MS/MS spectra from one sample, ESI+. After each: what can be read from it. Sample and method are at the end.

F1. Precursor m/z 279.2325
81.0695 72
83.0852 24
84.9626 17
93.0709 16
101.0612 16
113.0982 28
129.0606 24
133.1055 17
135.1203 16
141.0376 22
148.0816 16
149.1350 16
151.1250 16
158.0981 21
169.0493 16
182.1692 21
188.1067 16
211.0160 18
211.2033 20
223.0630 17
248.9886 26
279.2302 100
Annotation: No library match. Formula: undetermined. Low-mass fragments fit 93.0709 C7H9+, 83.0852 C6H11+, 81.0695 C6H9+. Retention 4.2 min.

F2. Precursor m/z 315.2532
79.0534 20 C6H7+
85.0994 11
95.0860 51 C7H11+
99.0802 32 C6H11O+
107.0865 19 C8H11+
109.1007 31 C8H13+
113.0940 31
123.1176 14 C9H15+
133.1014 24 C10H13+
137.1327 10 C10H17+
147.1190 21
161.1355 9
163.1474 18
165.1283 11 C11H17O+
167.1459 20
187.1327 10 C10H19O3+
209.1544 10
223.0615 11
243.2106 13 C18H27+ (loss of H8O4)
244.0515 10
255.1249 12
279.2326 100 C18H31O2+ (loss of 2 H2O)
Annotation: C18H35O4+; most likely C18H34O4 as [M+H]+. No structure assigned. Retention 4.2 min.

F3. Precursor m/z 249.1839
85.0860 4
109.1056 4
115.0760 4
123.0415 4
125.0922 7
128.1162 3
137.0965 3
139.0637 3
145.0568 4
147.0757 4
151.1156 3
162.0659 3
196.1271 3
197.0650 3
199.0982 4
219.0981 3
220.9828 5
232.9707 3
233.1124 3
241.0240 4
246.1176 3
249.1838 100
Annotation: Best ion formula, uncertain: C16H25O2+. The call may need more than this one scan. Retention 4.2 min.

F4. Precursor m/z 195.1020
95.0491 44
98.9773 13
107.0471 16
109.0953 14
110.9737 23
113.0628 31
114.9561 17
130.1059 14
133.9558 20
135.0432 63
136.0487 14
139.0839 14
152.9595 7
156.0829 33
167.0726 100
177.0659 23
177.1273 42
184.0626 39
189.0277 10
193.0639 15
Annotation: Ion formula C11H15O3+; adduct and structure open. A better scan would help confirm this. Retention 4.2 min.

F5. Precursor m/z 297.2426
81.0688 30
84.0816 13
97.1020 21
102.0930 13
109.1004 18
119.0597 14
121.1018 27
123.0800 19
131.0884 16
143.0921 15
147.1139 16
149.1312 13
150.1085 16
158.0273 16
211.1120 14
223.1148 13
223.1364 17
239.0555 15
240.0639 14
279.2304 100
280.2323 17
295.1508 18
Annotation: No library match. Formula: undetermined. Low-mass fragments fit 121.1018 C9H13+, 97.1020 C7H13+, 84.0816 C5H10N+. Retention 4.3 min.

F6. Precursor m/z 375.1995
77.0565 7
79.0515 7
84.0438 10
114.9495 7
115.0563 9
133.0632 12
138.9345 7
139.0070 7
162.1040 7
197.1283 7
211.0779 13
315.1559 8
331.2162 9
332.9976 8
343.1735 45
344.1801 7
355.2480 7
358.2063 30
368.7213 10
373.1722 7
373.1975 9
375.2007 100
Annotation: Best ion formula, uncertain: C22H31O3S+. A better scan would help confirm this. Retention 4.3 min.

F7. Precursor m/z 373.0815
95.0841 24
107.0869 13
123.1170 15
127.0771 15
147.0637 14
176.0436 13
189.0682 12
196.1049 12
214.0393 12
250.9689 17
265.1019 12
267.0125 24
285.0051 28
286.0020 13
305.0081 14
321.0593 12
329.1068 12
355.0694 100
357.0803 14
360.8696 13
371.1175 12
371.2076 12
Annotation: Reads as siloxane background ion. A better scan would help confirm this. Retention 4.4 min.

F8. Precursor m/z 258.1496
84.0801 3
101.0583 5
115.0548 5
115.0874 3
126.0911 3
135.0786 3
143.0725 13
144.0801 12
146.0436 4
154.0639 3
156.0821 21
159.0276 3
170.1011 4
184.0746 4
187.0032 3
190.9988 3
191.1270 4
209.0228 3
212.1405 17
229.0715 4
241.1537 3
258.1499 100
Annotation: C16H20NO2+; most likely C16H19NO2 as [M+H]+. No structure assigned. Retention 4.4 min.

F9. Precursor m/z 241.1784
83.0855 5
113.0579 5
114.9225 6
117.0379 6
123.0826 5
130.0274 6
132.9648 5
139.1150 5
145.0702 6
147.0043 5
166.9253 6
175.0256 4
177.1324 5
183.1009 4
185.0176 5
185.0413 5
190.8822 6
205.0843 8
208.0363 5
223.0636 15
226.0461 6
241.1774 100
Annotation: Best ion formula, uncertain: C12H26NaO3+. A better scan would help confirm this. Retention 4.4 min.

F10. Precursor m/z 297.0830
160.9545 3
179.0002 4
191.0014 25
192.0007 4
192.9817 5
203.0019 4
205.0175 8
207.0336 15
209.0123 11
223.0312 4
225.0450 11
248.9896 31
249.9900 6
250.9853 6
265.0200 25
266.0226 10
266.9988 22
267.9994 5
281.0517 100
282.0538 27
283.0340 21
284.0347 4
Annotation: Reads as siloxane background ion. A better scan would help confirm this. Retention 4.5 min.

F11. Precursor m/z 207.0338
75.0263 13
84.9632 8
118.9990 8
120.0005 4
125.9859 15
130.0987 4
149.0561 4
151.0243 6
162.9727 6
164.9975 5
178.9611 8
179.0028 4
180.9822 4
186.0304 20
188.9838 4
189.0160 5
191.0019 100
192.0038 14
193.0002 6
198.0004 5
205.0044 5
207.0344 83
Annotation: Reads as calcium adduct ion (CaC6H14NO2Cl+). Retention 4.5 min.

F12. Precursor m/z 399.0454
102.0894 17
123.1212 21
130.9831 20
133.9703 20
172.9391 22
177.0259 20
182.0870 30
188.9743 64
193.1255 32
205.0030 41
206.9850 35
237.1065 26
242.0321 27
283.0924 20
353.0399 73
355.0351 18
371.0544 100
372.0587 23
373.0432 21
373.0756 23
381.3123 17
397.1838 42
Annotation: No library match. Formula: undetermined. Neutral losses: CH2O2 to 353.0399. Retention 4.6 min.

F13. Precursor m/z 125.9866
84.9603 100 CH3Cl2+ (loss of C2H3N)
85.9657 8
97.0739 5
107.0588 6
108.0426 5
110.0246 5
110.9952 6
111.0504 6
116.9759 8
125.9896 5
Annotation: Best ion formula, uncertain: C3H6Cl2N+. A better scan would help confirm this. Retention 4.6 min.

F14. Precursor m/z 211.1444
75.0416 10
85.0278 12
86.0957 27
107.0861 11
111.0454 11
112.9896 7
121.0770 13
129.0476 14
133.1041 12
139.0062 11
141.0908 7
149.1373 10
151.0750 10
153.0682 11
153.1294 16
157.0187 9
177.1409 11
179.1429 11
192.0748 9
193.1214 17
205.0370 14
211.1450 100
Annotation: Best ion formula, uncertain: C11H19N2O2+. Retention 4.6 min.

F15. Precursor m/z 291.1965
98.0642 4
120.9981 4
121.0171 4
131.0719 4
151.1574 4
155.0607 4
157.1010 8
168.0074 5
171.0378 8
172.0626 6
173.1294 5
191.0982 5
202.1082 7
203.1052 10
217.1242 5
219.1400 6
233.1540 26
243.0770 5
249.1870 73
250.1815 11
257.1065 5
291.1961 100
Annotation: Best ion formula, uncertain: C18H27O3+. Retention 4.7 min.

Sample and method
Sample origin: Gordonibacter sp.
MS platform: maXis
Preparation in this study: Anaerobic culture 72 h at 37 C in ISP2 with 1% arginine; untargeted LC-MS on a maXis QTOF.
Strain: 28C
Time: 72 h
Method: maXis
Medium: ISP2 with 1% arginine
Setting: anaerobic, 37 C
Project: UCSF E lenta cultures of 30 isolates
